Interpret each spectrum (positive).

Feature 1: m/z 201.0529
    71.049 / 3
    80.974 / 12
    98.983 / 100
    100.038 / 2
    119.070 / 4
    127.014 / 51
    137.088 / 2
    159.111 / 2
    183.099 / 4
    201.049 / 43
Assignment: Tentative composition C5H14O6P+. This spectrum alone may not be enough to confirm it. Confidence 0.57. tR 0.3 min.
Ranked candidates for C5H13O6P [M+H]+: 2,3-dihydroxypropyl ethyl hydrogen phosphate, CCOP(=O)(O)OCC(O)CO: 21% | 1,3-dihydroxypropan-2-yl ethyl hydrogen phosphate, CCOP(=O)(O)OC(CO)CO: 10% | other: 69%

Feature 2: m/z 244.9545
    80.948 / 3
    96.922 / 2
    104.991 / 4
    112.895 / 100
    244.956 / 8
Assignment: Reads as inorganic or metal-containing ion. Confidence 0.80. tR 0.4 min.

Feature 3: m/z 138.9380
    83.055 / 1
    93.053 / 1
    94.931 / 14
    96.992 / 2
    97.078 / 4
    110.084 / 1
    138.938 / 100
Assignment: Ion formula C4HClNaS+; adduct and structure open. tR 0.5 min.

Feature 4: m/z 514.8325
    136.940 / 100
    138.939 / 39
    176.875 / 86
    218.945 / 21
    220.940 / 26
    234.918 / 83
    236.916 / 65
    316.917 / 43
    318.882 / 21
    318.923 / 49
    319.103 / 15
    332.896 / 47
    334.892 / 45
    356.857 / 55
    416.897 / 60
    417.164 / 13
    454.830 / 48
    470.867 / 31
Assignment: Reads as inorganic or metal-containing ion. Confidence 0.80. tR 0.5 min.

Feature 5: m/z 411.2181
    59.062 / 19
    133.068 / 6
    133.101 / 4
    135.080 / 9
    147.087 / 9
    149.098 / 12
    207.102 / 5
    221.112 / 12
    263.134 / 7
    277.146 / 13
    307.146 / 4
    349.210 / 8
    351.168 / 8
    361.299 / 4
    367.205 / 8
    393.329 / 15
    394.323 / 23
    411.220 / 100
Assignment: By mass alone: 133.101 C10H13+. tR 1.5 min.

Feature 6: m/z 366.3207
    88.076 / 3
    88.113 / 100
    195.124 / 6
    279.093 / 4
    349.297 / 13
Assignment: Precursor loses NH3 to 349.297. Fragments: 349.297 C19H41O5+, 195.124 C8H19O5+. Tentative composition C19H44NO5+. Confidence 0.55. tR 1.5 min.

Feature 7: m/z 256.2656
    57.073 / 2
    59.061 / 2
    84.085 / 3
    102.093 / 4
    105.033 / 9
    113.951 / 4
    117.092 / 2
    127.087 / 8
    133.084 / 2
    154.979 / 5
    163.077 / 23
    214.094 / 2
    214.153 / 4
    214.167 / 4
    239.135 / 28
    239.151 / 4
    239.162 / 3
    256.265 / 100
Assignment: No annotation. tR 2.6 min.

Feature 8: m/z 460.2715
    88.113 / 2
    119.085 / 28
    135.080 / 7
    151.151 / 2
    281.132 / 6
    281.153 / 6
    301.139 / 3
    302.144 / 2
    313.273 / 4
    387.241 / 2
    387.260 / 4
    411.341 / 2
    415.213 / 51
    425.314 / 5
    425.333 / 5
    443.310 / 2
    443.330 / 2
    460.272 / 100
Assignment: Precursor loses C2H7N to 415.213. Peaks explained: 415.213 C24H31O6+, 281.153 C19H21O2+, 135.080 C9H11O+, 119.085 C9H11+. Tentative composition C26H38NO6+. Confidence 0.59. tR 3.0 min.

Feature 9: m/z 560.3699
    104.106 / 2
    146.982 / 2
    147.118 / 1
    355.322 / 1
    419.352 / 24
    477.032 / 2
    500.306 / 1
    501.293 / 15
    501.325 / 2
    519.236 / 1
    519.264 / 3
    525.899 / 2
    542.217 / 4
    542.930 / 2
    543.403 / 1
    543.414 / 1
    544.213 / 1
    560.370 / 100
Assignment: Precursor loses C2H8NO4P to 419.352. Ion C27H56NNaO7P+, likely [M+Na]+ of C27H56NO7P; structure open. Likely class: Glycerophospholipids. A better scan would help confirm this. Confidence 0.82. tR 3.0 min.

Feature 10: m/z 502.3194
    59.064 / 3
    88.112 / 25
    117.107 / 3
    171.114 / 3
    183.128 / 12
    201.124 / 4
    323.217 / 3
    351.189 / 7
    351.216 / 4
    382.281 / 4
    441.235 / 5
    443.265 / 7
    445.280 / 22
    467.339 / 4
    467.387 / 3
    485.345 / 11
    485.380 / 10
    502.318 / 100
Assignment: By mass alone: 88.112 C5H14N+. tR 3.0 min.

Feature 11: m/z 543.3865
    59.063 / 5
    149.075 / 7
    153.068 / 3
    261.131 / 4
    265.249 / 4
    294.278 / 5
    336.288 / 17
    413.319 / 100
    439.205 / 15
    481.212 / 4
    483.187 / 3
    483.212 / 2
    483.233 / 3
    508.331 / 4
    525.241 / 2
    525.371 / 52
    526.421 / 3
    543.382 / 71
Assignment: Fragment formulas: 525.371 C29H53N2O4S+, 336.288 C21H38NO2+, 294.278 C19H36NO+, 149.075 C5H13N2OS+. Tentative composition C29H55N2O5S+. Confidence 0.61. tR 3.4 min.
Ranked candidates for C29H54N2O5S [M+H]+: CCCCCCCCC=CCCCCCCCC(=O)SCCNC(=O)CCNC(=O)C(O)C(C)(C)CO (in silico): 15% | other: 85%

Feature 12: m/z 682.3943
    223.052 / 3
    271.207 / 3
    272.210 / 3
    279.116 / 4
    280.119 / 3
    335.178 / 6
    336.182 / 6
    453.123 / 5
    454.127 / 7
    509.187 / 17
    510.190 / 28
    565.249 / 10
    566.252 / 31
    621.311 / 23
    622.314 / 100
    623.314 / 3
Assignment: Tentative formulas, best first: C39H56NO9+ (score 0.11, explains 69%). tR 4.7 min.

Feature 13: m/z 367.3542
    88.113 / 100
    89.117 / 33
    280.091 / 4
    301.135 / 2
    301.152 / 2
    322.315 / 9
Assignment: Tentative composition C24H47O2+. Some main peaks are unassigned, so the spectrum may be mixed. tR 5.1 min.

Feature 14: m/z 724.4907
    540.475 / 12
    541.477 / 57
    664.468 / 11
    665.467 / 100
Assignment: Precursor loses C2H4O2 to 664.468. Tentative composition C38H72NNaO8P+. tR 5.5 min.

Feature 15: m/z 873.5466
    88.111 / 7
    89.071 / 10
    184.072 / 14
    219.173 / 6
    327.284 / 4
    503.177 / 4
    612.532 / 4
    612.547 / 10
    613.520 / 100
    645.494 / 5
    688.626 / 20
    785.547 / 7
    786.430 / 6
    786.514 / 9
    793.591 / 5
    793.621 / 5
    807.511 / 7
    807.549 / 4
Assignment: Probably PI 37:4, C46H81O13P, as [M+H]+. Confidence 0.76. tR 5.6 min.

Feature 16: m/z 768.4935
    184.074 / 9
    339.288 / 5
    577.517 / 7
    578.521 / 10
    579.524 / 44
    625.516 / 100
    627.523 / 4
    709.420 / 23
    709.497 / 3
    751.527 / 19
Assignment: Precursor loses C3H9N to 709.420. Tentative composition C40H76KNO8P+. This ion alone may not settle the call. Confidence 0.62. tR 5.8 min.

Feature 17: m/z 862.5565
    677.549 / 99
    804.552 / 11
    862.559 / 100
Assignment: Ion formula C48H81NO10P+; adduct and structure open. tR 6.0 min.

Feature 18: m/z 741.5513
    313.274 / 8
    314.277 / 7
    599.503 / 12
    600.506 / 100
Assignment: Tentative composition C41H78N2O7P+. This ion alone may not settle the call. Confidence 0.64. tR 6.5 min.

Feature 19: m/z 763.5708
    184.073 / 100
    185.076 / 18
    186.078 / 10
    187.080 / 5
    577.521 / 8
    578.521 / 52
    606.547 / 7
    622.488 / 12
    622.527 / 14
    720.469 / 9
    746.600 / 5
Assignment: Tentative composition C42H81N2NaO6P+. This ion alone may not settle the call. Confidence 0.60. tR 6.5 min.

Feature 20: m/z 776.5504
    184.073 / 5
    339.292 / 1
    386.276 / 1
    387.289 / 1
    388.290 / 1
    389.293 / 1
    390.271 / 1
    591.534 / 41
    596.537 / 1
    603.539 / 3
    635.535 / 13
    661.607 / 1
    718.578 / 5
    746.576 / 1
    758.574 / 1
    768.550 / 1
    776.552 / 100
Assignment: Precursor loses C2H8NO4P to 635.535. Tentative composition C45H77NO7P+. The selected precursor is its M+2 isotope peak. Confidence 0.61. tR 6.6 min.

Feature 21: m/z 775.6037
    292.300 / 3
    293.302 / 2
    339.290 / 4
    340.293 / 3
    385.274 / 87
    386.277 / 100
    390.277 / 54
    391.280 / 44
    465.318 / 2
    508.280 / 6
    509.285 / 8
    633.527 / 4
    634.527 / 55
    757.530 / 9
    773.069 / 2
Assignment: Tentative composition C43H85NO8P+. The selected precursor is its M+1 isotope peak. tR 6.7 min.

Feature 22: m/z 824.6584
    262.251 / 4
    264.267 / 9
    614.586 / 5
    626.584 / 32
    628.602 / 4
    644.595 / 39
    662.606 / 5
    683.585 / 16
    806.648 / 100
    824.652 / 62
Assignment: Precursor loses H2O to 806.648, C6H12O6 to 644.595. tR 7.4 min.

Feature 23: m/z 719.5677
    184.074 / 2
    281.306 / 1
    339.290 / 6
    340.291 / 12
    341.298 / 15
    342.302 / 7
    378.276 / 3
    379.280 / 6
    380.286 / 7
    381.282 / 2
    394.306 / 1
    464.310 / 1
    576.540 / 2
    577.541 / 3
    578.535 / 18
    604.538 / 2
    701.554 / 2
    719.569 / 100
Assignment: Tentative formulas, best first: C39H80N2O7P+ (score 0.90, explains 86%). Top candidate: [M+H]+ of C39H79N2O7P. Assuming C39H80N2O7P+: peaks explained: 577.541 C33H74N2O3P+, 394.306 C20H45NO4P+, 378.276 C19H41NO4P+, 184.074 C5H15NO4P+. tR 7.5 min.

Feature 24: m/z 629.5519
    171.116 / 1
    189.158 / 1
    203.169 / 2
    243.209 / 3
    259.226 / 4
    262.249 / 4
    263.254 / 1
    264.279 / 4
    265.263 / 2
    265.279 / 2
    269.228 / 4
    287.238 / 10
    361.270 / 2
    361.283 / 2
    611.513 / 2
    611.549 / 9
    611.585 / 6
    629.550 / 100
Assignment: Tentative composition C41H73O4+. A better scan would help confirm this. tR 8.2 min.

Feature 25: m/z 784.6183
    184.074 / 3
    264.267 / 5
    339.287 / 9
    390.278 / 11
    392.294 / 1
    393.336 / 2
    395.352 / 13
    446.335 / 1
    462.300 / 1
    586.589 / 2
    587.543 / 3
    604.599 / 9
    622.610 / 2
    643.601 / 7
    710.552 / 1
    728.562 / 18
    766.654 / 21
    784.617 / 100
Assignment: Precursor loses C4H8 to 728.562, C2H8NO4P to 643.601. Fragments: 728.562 C41H79NO7P+, 395.352 C25H47O3+. Ion formula C45H87NO7P+; adduct and structure open. Likely class: Glycerophospholipids. Confidence 0.99. tR 8.2 min.

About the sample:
Species: Mus musculus
This injection: time: 24 weeks of age; strain: C57BL/6; treatment: high-fat diet plus streptozotocin, diet reversed to control; material: sciatic nerve
Data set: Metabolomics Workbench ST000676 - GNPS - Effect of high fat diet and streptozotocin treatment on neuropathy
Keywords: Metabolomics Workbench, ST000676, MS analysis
